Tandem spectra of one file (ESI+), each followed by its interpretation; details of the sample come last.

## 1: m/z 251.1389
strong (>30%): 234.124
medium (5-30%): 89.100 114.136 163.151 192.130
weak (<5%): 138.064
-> Best ion formula, uncertain: C13H19N2O3+. This scan alone may not settle the call. Some main peaks are unassigned, so the spectrum may be mixed. Observed at 13.8 min. CE 35.

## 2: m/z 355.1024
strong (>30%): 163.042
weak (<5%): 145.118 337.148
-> The ion is C16H19O9+. This scan alone may not settle the call. Some main peaks are unassigned, so the spectrum may be mixed. Observed at 13.9 min. CE 35.

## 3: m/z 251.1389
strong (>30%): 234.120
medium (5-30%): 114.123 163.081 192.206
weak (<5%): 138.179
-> Best ion formula, uncertain: C13H19N2O3+. This scan alone may not settle the call. Some main peaks are unassigned, so the spectrum may be mixed. Observed at 13.9 min. CE 35.

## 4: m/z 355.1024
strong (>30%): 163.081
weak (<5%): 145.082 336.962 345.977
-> Best ion formula, uncertain: C16H19O9+. This scan alone may not settle the call. Observed at 13.9 min. CE 35.

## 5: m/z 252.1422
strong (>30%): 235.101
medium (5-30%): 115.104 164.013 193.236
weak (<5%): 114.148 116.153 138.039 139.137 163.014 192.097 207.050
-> Best ion formula, uncertain: C13H19N2O3+. What was isolated is the M+1 isotope of that ion. Observed at 13.9 min. CE 35.

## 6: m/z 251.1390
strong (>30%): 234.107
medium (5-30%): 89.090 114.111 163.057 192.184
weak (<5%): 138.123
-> Best ion formula, uncertain: C13H19N2O3+. This scan alone may not settle the call. Some main peaks are unassigned, so the spectrum may be mixed. Observed at 13.9 min. CE 35.

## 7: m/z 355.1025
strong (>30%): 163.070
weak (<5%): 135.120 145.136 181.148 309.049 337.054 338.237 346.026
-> Best ion formula, uncertain: C16H19O9+. This scan alone may not settle the call. Some main peaks are unassigned, so the spectrum may be mixed. Observed at 13.9 min. CE 35.

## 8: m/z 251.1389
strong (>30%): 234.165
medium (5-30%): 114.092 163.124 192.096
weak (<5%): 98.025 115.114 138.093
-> Best ion formula, uncertain: C13H19N2O3+. This scan alone may not settle the call. Some main peaks are unassigned, so the spectrum may be mixed. Observed at 14.0 min. CE 35.

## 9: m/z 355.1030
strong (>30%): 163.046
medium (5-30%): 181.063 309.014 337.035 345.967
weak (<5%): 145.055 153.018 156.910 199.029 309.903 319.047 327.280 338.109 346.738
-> Best ion formula, uncertain: C16H19O9+. This scan alone may not settle the call. Observed at 14.0 min. CE 35.

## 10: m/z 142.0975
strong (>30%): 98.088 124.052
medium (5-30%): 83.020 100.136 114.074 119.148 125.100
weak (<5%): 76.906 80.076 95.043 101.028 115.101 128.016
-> Best ion formula, uncertain: C6H12N3O+. This scan alone may not settle the call. Some main peaks are unassigned, so the spectrum may be mixed. Observed at 14.0 min. CE 35.

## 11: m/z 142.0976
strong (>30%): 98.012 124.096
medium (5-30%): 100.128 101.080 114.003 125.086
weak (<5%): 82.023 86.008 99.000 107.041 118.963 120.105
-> Best ion formula, uncertain: C6H12N3O+. This scan alone may not settle the call. Some main peaks are unassigned, so the spectrum may be mixed. Observed at 14.0 min. CE 35.

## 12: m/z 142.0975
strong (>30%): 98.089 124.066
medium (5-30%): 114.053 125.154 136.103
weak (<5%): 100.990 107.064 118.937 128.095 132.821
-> Best ion formula, uncertain: C6H12N3O+. This scan alone may not settle the call. Some main peaks are unassigned, so the spectrum may be mixed. Observed at 14.1 min. CE 35.

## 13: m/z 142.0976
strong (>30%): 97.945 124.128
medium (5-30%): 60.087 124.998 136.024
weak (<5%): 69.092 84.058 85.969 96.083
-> Best ion formula, uncertain: C6H12N3O+. This scan alone may not settle the call. Some main peaks are unassigned, so the spectrum may be mixed. Observed at 14.1 min. CE 35.

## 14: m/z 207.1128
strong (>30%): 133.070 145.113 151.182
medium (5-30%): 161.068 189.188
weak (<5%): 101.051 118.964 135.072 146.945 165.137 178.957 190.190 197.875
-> Best ion formula, uncertain: C11H15N2O2+. This ion alone may not settle the call. Some main peaks are unassigned, so the spectrum may be mixed. Observed at 14.2 min. CE 35.

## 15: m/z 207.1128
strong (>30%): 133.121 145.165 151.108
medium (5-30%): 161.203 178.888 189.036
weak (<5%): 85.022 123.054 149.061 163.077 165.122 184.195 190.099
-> Best ion formula, uncertain: C11H15N2O2+. This ion alone may not settle the call. Some main peaks are unassigned, so the spectrum may be mixed. Observed at 14.2 min. CE 35.

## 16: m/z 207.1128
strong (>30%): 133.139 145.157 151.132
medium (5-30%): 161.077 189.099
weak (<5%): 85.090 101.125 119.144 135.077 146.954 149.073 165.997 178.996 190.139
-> Best ion formula, uncertain: C11H15N2O2+. This ion alone may not settle the call. Some main peaks are unassigned, so the spectrum may be mixed. Observed at 14.2 min. CE 35.

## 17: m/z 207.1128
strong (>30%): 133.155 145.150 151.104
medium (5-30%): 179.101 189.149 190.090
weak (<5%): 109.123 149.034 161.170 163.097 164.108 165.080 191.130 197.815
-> Best ion formula, uncertain: C11H15N2O2+. This ion alone may not settle the call. Some main peaks are unassigned, so the spectrum may be mixed. Observed at 14.3 min. CE 35.

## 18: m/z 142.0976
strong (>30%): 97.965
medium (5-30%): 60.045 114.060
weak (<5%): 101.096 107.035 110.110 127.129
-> Best ion formula, uncertain: C6H12N3O+. This scan alone may not settle the call. Some main peaks are unassigned, so the spectrum may be mixed. Observed at 14.3 min. CE 35.

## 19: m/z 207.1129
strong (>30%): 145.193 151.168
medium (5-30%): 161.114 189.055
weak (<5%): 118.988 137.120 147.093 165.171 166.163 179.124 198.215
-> Best ion formula, uncertain: C11H15N2O2+. This ion alone may not settle the call. Some main peaks are unassigned, so the spectrum may be mixed. Observed at 14.3 min. CE 35.

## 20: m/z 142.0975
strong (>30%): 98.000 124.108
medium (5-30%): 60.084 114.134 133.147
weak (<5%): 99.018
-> Best ion formula, uncertain: C6H12N3O+. This scan alone may not settle the call. Some main peaks are unassigned, so the spectrum may be mixed. Observed at 14.4 min. CE 35.

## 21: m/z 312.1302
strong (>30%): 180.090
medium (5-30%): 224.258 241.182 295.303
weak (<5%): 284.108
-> Best ion formula, uncertain: C12H18N5O5+. This scan alone may not settle the call. Confidence 0.88. Observed at 14.4 min. CE 35.
Chance of each structure for C12H17N5O5 [M+H]+: N2,N2-Dimethylguanosine, CN(C)c1nc2c(ncn2C2OC(CO)C(O)C2O)c(=O)[nH]1: 0.26; OCCNc1ncnc2c1ncn2C1OC(CO)C(O)C1O: 0.04; CCNc1nc2c(ncn2C2OC(CO)C(O)C2O)c(=O)[nH]1: 0.03; none of these: 0.67

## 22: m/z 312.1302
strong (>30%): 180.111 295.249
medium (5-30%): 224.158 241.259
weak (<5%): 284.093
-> Best ion formula, uncertain: C12H18N5O5+. This scan alone may not settle the call. Observed at 14.4 min. CE 35.

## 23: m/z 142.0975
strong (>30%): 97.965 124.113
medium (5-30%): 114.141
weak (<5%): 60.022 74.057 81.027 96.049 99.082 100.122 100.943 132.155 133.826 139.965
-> Best ion formula, uncertain: C6H12N3O+. This scan alone may not settle the call. Some main peaks are unassigned, so the spectrum may be mixed. Observed at 14.4 min. CE 35.

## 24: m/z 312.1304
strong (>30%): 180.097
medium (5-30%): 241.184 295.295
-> Best ion formula, uncertain: C12H18N5O5+. This scan alone may not settle the call. Confidence 0.88. Observed at 14.4 min. CE 35.
Chance of each structure for C12H17N5O5 [M+H]+: N2,N2-Dimethylguanosine, CN(C)c1nc2c(ncn2C2OC(CO)C(O)C2O)c(=O)[nH]1: 0.26; OCCNc1ncnc2c1ncn2C1OC(CO)C(O)C1O: 0.04; CCNc1nc2c(ncn2C2OC(CO)C(O)C2O)c(=O)[nH]1: 0.03; none of these: 0.67

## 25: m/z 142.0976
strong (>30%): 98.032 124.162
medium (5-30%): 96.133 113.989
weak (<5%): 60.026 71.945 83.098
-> Best ion formula, uncertain: C6H12N3O+. This scan alone may not settle the call. Some main peaks are unassigned, so the spectrum may be mixed. Observed at 14.4 min. CE 35.

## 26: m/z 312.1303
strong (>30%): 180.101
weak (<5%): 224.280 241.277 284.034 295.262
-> Best ion formula, uncertain: C12H18N5O5+. This scan alone may not settle the call. Confidence 0.88. Observed at 14.5 min. CE 35.
Chance of each structure for C12H17N5O5 [M+H]+: N2,N2-Dimethylguanosine, CN(C)c1nc2c(ncn2C2OC(CO)C(O)C2O)c(=O)[nH]1: 0.26; OCCNc1ncnc2c1ncn2C1OC(CO)C(O)C1O: 0.04; CCNc1nc2c(ncn2C2OC(CO)C(O)C2O)c(=O)[nH]1: 0.03; none of these: 0.67

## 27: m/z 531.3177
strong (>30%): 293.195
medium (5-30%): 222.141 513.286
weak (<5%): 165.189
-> [M+H]+ of C28H42N4O6; best candidate, uncertain: Kukoamine A, O=C(CCc1ccc(O)c(O)c1)NCCCNCCCCNCCCNC(=O)CCc1ccc(O)c(O)c1. This scan alone may not settle the call. Confidence 0.58. Observed at 14.5 min. CE 35.
Chance of each structure for C28H42N4O6 [M+H]+: Kukoamine A, O=C(CCc1ccc(O)c(O)c1)NCCCNCCCCNCCCNC(=O)CCc1ccc(O)c(O)c1: 0.58; Kukoamine B, NCCCN(CCCCNCCCNC(=O)CCc1ccc(O)c(O)c1)C(=O)CCc1ccc(O)c(O)c1: 0.03; Kukoamine C, NCCCN(CCCCN(CCCN)C(=O)CCc1ccc(O)c(O)c1)C(=O)CCc1ccc(O)c(O)c1: 0.03; none of these: 0.36

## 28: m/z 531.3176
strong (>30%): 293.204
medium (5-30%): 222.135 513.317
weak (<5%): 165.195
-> [M+H]+ of C28H42N4O6; best candidate, uncertain: Kukoamine A, O=C(CCc1ccc(O)c(O)c1)NCCCNCCCCNCCCNC(=O)CCc1ccc(O)c(O)c1. This scan alone may not settle the call. Confidence 0.58. Observed at 14.5 min. CE 35.
Chance of each structure for C28H42N4O6 [M+H]+: Kukoamine A, O=C(CCc1ccc(O)c(O)c1)NCCCNCCCCNCCCNC(=O)CCc1ccc(O)c(O)c1: 0.58; Kukoamine B, NCCCN(CCCCNCCCNC(=O)CCc1ccc(O)c(O)c1)C(=O)CCc1ccc(O)c(O)c1: 0.03; Kukoamine C, NCCCN(CCCCN(CCCN)C(=O)CCc1ccc(O)c(O)c1)C(=O)CCc1ccc(O)c(O)c1: 0.03; none of these: 0.36

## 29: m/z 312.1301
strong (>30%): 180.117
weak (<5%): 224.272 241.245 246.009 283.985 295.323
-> Best ion formula, uncertain: C12H18N5O5+. This scan alone may not settle the call. Some main peaks are unassigned, so the spectrum may be mixed. Observed at 14.5 min. CE 35.

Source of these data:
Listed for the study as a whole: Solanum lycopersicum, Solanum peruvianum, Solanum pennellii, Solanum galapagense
MS platform: LTQ-FT (Thermo Fisher Scientific)
Sample: tissue: fruit; cultivar: LA0716; organism: Solanum pennellii
Data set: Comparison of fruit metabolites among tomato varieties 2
